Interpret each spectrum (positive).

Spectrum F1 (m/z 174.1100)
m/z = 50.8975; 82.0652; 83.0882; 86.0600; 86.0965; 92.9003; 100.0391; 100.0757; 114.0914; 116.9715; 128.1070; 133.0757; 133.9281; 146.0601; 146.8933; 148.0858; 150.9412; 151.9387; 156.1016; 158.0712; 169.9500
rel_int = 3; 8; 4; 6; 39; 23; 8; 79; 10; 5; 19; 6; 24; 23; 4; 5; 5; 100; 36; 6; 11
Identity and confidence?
By mass alone: 100.0757 C5H10NO+, 100.0391 C4H6NO2+. Retention time: 2.7 min.

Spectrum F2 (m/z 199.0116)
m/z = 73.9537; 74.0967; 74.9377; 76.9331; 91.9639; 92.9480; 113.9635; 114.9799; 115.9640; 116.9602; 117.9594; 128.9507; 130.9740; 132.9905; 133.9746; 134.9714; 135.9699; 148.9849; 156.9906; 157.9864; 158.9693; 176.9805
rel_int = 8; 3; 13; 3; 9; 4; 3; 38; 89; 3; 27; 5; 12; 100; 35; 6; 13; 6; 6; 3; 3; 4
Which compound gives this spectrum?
Likely inorganic or metal-containing ion. Retention time: 6.0 min.

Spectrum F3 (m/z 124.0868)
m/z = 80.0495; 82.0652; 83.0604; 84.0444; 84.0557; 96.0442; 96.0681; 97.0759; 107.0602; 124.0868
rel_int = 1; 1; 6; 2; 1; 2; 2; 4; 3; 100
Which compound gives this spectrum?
Ion formula C6H10N3+; adduct and structure open. This scan alone may not settle the call. Retention time: 2.5 min.
Peak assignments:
m/z 124.0868 C6H10N3+ (precursor)
m/z 107.0602 C6H7N2+
m/z 97.0759 C5H9N2+
m/z 84.0557 C3H6N3+
m/z 83.0604 C4H7N2+
m/z 82.0652 C5H8N+
m/z 80.0495 C5H6N+

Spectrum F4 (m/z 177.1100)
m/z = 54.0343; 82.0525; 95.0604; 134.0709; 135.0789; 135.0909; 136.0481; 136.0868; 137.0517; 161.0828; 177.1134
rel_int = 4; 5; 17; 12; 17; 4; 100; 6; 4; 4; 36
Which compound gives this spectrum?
By mass alone: 95.0604 C5H7N2+. Retention time: 4.2 min.

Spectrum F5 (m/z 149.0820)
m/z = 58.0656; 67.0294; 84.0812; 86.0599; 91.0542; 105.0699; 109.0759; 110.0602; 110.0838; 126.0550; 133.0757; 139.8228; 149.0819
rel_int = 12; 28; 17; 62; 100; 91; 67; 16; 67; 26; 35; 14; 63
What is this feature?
Ion formula C7H9N4+; adduct and structure open. Retention time: 4.0 min.

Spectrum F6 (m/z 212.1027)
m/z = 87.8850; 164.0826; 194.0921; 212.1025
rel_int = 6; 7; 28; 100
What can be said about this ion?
C9H14N3O3+; most likely C9H13N3O3 as [M+H]+. No structure assigned. Retention time: 5.6 min.
Peak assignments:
m/z 212.1025 C9H14N3O3+ (precursor)
m/z 194.0921 C9H12N3O2+
m/z 164.0826 C8H10N3O+

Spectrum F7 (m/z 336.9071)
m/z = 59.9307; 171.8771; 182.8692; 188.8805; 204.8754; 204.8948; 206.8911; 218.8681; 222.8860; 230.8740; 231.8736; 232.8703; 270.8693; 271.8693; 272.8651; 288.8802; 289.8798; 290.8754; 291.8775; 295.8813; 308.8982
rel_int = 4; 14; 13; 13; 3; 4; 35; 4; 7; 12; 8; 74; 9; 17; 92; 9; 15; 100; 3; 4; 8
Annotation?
Likely inorganic or metal-containing ion. Retention time: 6.0 min.

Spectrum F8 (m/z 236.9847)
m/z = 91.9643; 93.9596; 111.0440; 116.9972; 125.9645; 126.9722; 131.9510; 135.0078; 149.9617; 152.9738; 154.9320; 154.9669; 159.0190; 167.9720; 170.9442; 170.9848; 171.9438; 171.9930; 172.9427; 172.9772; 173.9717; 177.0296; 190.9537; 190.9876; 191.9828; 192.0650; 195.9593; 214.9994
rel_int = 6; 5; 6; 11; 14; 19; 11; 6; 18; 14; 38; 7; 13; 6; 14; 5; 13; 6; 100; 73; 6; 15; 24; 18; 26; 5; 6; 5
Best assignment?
Likely inorganic or metal-containing ion. Retention time: 2.4 min.

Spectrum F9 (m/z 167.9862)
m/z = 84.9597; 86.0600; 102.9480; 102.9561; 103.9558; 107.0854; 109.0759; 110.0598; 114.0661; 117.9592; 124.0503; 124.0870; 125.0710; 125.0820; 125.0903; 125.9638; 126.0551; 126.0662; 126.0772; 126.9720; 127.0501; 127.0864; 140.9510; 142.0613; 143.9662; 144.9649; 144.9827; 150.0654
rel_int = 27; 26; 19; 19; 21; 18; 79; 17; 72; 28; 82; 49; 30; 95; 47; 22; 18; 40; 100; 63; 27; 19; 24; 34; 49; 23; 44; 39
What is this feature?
Likely inorganic or metal-containing ion. This scan alone may not settle the call. Retention time: 5.9 min.

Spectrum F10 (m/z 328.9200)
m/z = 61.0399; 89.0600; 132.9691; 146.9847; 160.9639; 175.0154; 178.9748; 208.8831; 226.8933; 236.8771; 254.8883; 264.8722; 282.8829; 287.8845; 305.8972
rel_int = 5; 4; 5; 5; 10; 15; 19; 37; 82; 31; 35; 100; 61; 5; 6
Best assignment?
Likely inorganic or metal-containing ion. Retention time: 2.3 min.

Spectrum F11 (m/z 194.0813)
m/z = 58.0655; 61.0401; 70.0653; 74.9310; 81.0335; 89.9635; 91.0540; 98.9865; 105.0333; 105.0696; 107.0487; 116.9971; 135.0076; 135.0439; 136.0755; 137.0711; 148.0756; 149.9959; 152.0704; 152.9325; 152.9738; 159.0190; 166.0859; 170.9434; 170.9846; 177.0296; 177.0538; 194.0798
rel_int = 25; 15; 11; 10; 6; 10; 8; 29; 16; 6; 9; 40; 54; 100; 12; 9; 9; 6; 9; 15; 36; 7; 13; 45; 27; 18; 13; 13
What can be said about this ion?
Tentative composition C10H12NO3+. Retention time: 0.1 min.
Peak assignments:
m/z 194.0798 C10H12NO3+ (precursor)
m/z 177.0538 C10H9O3+
m/z 166.0859 C9H12NO2+
m/z 152.0704 C8H10NO2+
m/z 148.0756 C9H10NO+
m/z 136.0755 C8H10NO+
m/z 135.0439 C8H7O2+
m/z 107.0487 C7H7O+
m/z 105.0696 C8H9+
m/z 105.0333 C7H5O+
m/z 91.0540 C7H7+
m/z 81.0335 C5H5O+
m/z 70.0653 C4H8N+
m/z 58.0655 C3H8N+

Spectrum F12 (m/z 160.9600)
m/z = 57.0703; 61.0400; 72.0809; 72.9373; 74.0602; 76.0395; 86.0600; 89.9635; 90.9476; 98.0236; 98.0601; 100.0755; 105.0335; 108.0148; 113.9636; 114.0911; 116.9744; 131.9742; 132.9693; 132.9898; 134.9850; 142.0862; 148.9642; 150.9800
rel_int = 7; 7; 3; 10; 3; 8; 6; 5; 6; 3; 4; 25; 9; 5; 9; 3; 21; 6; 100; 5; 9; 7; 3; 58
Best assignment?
Likely inorganic or metal-containing ion. Retention time: 2.4 min.

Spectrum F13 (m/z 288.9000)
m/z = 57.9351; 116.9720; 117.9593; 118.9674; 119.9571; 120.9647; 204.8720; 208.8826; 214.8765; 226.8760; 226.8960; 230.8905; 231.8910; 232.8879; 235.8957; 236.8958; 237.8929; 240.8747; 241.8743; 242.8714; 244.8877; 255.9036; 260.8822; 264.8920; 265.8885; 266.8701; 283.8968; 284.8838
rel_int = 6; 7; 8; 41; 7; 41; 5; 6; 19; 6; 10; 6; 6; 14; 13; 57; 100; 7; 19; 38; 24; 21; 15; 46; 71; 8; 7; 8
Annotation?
Likely inorganic or metal-containing ion. Retention time: 6.0 min.

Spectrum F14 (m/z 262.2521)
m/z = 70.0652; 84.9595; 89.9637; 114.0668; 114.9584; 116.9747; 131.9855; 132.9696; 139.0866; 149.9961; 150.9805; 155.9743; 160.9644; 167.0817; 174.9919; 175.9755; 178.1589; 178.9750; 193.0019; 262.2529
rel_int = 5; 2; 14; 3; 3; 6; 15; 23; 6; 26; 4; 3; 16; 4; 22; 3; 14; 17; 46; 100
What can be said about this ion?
By mass alone: 70.0652 C4H8N+. Retention time: 2.3 min.

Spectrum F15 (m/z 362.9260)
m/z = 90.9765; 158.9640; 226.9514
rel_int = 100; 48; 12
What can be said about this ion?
Reads as salt cluster ion (C5H5O10Na6+). Retention time: 5.8 min.

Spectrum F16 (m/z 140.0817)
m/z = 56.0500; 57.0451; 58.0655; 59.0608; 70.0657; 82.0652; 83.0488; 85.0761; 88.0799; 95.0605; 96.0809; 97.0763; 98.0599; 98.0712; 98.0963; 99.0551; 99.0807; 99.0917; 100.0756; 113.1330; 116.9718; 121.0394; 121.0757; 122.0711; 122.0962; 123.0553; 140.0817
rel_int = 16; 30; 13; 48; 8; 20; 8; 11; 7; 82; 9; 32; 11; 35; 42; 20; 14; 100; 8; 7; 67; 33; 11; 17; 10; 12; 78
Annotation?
C6H10N3O+; most likely C6H9N3O as [M+H]+. No structure assigned. Retention time: 5.7 min.
Peak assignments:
m/z 140.0817 C6H10N3O+ (precursor)
m/z 123.0553 C6H7N2O+
m/z 122.0711 C6H8N3+
m/z 100.0756 C5H10NO+
m/z 99.0551 C4H7N2O+
m/z 98.0712 C4H8N3+
m/z 98.0599 C5H8NO+
m/z 97.0763 C5H9N2+
m/z 95.0605 C5H7N2+
m/z 85.0761 C4H9N2+
m/z 83.0488 C5H7O+
m/z 82.0652 C5H8N+
m/z 70.0657 C4H8N+
m/z 59.0608 C2H7N2+
m/z 58.0655 C3H8N+
m/z 57.0451 C2H5N2+
m/z 56.0500 C3H6N+

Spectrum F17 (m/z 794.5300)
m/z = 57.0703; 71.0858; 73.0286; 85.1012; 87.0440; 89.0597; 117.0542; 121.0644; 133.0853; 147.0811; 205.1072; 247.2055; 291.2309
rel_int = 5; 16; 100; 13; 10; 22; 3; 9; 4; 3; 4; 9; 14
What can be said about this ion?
C40H76NO14+; most likely C40H72O14 as [M+NH4]+. No structure assigned. Retention time: 2.6 min.
Candidates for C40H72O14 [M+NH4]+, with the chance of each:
CCCCCCCCCc1ccc(OCCOCCOCCOCCOCCOCCOCCOCCOCCOCCOCCOCC(=O)OC)cc1: 12%
CCCCCCCCCc1ccc(OCCOCCOCCOCCOCCOCCOCCOCCOCCOCCOCCOCCC(=O)O)cc1: 10%
CCCCCCCCCc1ccc(OCCOCCOCCOCCOCCOCCOCCOCCOCCOCCOCCOCCOC=O)cc1 (in silico): 6%
none of these: 72%
Peak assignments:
m/z 291.2309 C19H31O2+
m/z 247.2055 C17H27O+
m/z 121.0644 C8H9O+
m/z 89.0597 C4H9O2+
m/z 87.0440 C4H7O2+
m/z 85.1012 C6H13+
m/z 73.0286 C3H5O2+
m/z 71.0858 C5H11+
m/z 57.0703 C4H9+

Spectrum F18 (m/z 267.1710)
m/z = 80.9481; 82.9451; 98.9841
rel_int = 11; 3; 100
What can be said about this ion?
Likely Tributyl phosphate, CCCCOP(=O)(OCCCC)OCCCC (C12H27O4P, [M+H]+). Class: Organic phosphoric acids and derivatives. Retention time: 2.5 min.
Candidates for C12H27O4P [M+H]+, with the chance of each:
Tributyl phosphate, CCCCOP(=O)(OCCCC)OCCCC: 79%
Triisobutyl phosphate, CC(C)COP(=O)(OCC(C)C)OCC(C)C: 4%
none of these: 17%
Peak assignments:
m/z 98.9841 H4O4P+

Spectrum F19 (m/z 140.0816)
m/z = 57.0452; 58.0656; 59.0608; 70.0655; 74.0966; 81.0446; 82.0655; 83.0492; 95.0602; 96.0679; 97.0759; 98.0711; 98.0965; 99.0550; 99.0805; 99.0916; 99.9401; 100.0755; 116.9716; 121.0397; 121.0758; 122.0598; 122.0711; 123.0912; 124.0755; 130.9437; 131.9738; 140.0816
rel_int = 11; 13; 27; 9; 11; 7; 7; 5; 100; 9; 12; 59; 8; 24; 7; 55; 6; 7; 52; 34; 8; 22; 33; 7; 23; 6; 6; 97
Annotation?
C6H10N3O+; most likely C6H9N3O as [M+H]+. No structure assigned. Retention time: 3.2 min.
Peak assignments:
m/z 140.0816 C6H10N3O+ (precursor)
m/z 122.0711 C6H8N3+
m/z 100.0755 C5H10NO+
m/z 99.0550 C4H7N2O+
m/z 98.0711 C4H8N3+
m/z 97.0759 C5H9N2+
m/z 95.0602 C5H7N2+
m/z 83.0492 C5H7O+
m/z 82.0655 C5H8N+
m/z 81.0446 C4H5N2+
m/z 70.0655 C4H8N+
m/z 59.0608 C2H7N2+
m/z 58.0656 C3H8N+
m/z 57.0452 C2H5N2+

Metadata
Instrument: Q Exactive
Sample metadata: method: C18 RP-UHPLC positive mode, Q Exactive; run type: blank
Project: SEED Grants - - Urine
